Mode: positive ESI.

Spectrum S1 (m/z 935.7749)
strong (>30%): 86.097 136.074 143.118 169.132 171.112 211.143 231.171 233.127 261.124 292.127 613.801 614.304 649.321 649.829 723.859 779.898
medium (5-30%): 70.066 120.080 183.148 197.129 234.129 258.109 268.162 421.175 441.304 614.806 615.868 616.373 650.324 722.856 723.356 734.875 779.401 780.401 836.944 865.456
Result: Fragments with one fitting formula: 86.097 C5H12N+, 70.066 C4H8N+. Commonly read as 86.097 (leucine or isoleucine immonium), 70.066 (proline immonium), though other structures fit. Retention time: 5.3 min.

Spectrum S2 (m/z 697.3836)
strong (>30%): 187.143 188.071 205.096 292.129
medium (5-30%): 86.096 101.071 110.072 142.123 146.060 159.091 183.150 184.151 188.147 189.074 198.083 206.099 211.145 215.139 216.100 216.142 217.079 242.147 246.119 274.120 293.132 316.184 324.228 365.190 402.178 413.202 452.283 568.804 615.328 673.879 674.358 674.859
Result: Fragments with one fitting formula: 142.123 C8H16NO+, 101.071 C4H9N2O+, 86.096 C5H12N+. Retention time: 5.2 min.

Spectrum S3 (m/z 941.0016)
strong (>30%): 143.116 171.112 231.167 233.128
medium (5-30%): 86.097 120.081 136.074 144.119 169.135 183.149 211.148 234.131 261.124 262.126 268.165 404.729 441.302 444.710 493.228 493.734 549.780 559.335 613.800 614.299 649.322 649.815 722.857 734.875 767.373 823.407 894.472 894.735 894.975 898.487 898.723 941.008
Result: Fragments with one fitting formula: 120.081 C8H10N+, 86.097 C5H12N+. Commonly read as 120.081 (phenylalanine immonium), 86.097 (leucine or isoleucine immonium), though other structures fit. Retention time: 5.3 min.

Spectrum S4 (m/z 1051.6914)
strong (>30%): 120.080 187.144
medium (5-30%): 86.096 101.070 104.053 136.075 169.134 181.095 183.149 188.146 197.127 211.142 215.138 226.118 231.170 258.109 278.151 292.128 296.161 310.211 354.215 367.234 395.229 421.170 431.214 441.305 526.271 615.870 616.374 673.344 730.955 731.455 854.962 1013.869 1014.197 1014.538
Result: Fragments with one fitting formula: 120.080 C8H10N+, 101.070 C4H9N2O+, 86.096 C5H12N+. Commonly read as 120.080 (phenylalanine immonium), 86.096 (leucine or isoleucine immonium), though other structures fit. Retention time: 5.5 min.

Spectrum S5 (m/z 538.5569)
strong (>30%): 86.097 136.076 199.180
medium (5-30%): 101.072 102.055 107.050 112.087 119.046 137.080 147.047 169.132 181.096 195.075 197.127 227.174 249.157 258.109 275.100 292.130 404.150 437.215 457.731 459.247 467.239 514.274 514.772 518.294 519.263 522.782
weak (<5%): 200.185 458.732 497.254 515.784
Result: Fragments with one fitting formula: 107.050 C7H7O+, 102.055 C4H8NO2+, 86.097 C5H12N+. Commonly read as 86.097 (leucine or isoleucine immonium), though other structures fit. Retention time: 5.1 min.

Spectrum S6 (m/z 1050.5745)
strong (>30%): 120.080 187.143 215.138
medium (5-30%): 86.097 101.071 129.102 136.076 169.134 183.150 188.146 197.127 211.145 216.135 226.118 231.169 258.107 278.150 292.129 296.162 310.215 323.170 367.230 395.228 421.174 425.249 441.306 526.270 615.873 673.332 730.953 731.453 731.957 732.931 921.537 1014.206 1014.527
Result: Fragments with one fitting formula: 169.134 C9H17N2O+, 120.080 C8H10N+, 101.071 C4H9N2O+, 86.097 C5H12N+. Commonly read as 120.080 (phenylalanine immonium), though other structures fit. Retention time: 5.6 min.

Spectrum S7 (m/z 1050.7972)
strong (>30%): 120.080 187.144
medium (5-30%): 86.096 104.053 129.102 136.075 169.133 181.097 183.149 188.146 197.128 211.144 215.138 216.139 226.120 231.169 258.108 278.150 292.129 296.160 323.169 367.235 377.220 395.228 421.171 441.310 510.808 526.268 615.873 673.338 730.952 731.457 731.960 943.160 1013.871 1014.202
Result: Fragments with one fitting formula: 120.080 C8H10N+, 86.096 C5H12N+. Commonly read as 120.080 (phenylalanine immonium), though other structures fit. Retention time: 5.5 min.

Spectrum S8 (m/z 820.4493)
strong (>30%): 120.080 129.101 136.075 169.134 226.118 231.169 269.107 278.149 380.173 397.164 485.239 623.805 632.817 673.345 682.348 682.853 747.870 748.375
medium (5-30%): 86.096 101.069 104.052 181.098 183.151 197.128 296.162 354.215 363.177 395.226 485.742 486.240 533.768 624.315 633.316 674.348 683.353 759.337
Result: Fragments with one fitting formula: 120.080 C8H10N+, 86.096 C5H12N+. Commonly read as 120.080 (phenylalanine immonium), 86.096 (leucine or isoleucine immonium), though other structures fit. Retention time: 5.2 min.

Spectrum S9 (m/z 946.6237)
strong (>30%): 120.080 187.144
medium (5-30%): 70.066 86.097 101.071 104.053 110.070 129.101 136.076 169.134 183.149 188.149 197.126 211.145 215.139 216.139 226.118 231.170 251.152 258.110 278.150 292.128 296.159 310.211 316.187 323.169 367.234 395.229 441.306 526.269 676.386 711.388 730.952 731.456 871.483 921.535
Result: Fragments with one fitting formula: 101.071 C4H9N2O+, 86.097 C5H12N+, 70.066 C4H8N+. Retention time: 5.6 min.

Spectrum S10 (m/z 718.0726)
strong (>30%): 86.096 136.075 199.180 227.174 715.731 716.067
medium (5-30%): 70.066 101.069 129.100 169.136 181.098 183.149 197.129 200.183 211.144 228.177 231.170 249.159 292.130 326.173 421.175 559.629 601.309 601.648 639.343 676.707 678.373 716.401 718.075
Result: Fragments with one fitting formula: 86.096 C5H12N+, 70.066 C4H8N+. Commonly read as 86.096 (leucine or isoleucine immonium), 70.066 (proline immonium), though other structures fit. Retention time: 5.1 min.

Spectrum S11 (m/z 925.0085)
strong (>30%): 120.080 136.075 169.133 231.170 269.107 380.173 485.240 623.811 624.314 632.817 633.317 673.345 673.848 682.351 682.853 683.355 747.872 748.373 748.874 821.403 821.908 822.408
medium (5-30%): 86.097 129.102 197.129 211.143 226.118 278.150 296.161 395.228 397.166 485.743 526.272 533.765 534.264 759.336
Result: Fragments with one fitting formula: 120.080 C8H10N+, 86.097 C5H12N+. Commonly read as 120.080 (phenylalanine immonium), 86.097 (leucine or isoleucine immonium), though other structures fit. Retention time: 5.2 min.

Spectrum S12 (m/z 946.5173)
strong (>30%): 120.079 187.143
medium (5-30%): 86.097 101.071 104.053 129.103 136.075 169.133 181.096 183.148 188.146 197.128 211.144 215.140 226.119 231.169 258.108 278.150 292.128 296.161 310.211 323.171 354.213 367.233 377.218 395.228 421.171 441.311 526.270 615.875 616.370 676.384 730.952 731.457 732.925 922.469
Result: Fragments with one fitting formula: 129.103 C6H13N2O+, 101.071 C4H9N2O+, 86.097 C5H12N+. Commonly read as 86.097 (leucine or isoleucine immonium), though other structures fit. Retention time: 5.6 min.

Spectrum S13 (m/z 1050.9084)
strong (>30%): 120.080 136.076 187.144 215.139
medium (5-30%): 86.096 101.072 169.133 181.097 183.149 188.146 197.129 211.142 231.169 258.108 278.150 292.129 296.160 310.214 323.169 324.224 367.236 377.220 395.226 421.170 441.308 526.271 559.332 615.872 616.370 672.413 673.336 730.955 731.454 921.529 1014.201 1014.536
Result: Fragments with one fitting formula: 101.072 C4H9N2O+, 86.096 C5H12N+. Retention time: 5.5 min.

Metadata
Source given for the study: food metagenome
Instrument: maXis
Setting: solid material, frozen
Material: Cheese_cow_soft_not_bloomy
Extract: ethanol-water (19:1)
Method: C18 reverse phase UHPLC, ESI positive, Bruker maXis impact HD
Dataset: GFOP - Food - Beverage - Data set 1
Accession: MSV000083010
